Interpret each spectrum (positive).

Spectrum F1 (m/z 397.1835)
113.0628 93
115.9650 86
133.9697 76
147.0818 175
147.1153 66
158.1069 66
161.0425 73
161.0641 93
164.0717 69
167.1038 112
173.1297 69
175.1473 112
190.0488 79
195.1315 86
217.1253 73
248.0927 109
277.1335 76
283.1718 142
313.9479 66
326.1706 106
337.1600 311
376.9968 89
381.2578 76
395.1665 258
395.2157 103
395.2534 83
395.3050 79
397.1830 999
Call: Fragments: 337.1600 C16H26NaO6+, 167.1038 C8H16NaO2+. Tentative composition C18H30NaO8+. Observed at 276 s.

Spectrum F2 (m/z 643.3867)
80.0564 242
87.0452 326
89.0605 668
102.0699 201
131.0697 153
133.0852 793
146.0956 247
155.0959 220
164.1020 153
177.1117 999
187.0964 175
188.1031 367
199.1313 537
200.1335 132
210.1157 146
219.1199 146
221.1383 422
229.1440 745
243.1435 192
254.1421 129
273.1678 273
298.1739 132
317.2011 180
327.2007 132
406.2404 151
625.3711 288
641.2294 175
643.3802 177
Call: Tentative composition C30H59O14+. This scan alone may not settle the call. Confidence 0.81. Observed at 256 s.

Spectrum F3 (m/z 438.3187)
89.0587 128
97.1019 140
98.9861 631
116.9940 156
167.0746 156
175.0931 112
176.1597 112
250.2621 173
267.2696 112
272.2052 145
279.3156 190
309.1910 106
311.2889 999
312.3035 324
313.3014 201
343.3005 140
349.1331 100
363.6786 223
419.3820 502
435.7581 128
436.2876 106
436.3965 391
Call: By mass alone: 97.1019 C7H13+, 89.0587 C4H9O2+. Observed at 480 s.

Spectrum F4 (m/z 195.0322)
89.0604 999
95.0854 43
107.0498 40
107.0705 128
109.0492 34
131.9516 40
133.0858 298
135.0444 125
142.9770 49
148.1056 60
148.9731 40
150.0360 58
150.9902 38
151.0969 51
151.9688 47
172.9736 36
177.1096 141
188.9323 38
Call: Tentative formulas, best first: C6H11O5S+ (score 0.13, explains 33%). By mass alone: 107.0705 C4H11O3+, 89.0604 C4H9O2+. Possible markers: 89.0604 (polyethylene glycol unit). Observed at 115 s.

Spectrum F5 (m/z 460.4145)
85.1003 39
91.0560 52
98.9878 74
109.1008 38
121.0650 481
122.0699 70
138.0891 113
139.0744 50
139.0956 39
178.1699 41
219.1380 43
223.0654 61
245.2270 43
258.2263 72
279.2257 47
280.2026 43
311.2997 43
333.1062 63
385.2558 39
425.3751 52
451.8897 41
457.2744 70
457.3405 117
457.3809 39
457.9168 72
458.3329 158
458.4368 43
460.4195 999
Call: Precursor loses H2O + NH3 to 425.3751. By mass alone: 121.0650 C8H9O+, 109.1008 C8H13+, 85.1003 C6H13+. Observed at 532 s.

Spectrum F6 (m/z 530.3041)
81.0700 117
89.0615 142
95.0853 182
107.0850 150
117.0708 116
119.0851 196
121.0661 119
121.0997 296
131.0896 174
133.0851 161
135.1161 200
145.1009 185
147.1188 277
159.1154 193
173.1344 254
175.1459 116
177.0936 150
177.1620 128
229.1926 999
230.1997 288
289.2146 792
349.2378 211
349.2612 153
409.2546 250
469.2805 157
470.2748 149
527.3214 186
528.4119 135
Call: By mass alone: 145.1009 C11H13+, 135.1161 C10H15+, 119.0851 C9H11+. Observed at 360 s.

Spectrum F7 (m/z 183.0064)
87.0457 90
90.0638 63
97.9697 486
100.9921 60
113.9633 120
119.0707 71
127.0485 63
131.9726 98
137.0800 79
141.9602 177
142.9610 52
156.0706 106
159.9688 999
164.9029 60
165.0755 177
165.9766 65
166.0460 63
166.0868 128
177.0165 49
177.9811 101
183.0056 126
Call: Likely inorganic or metal-containing ion. Confidence 0.80. Observed at 35 s.

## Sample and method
Sample origin: Homo sapiens
Mass spectrometer: maXis
Study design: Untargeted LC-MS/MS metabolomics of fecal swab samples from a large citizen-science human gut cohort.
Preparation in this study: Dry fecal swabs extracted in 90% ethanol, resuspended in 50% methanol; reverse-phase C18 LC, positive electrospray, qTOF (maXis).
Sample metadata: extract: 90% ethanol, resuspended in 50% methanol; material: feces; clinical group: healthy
Data set: AmericanGut3K dataset
Tags: Fecal
Accession: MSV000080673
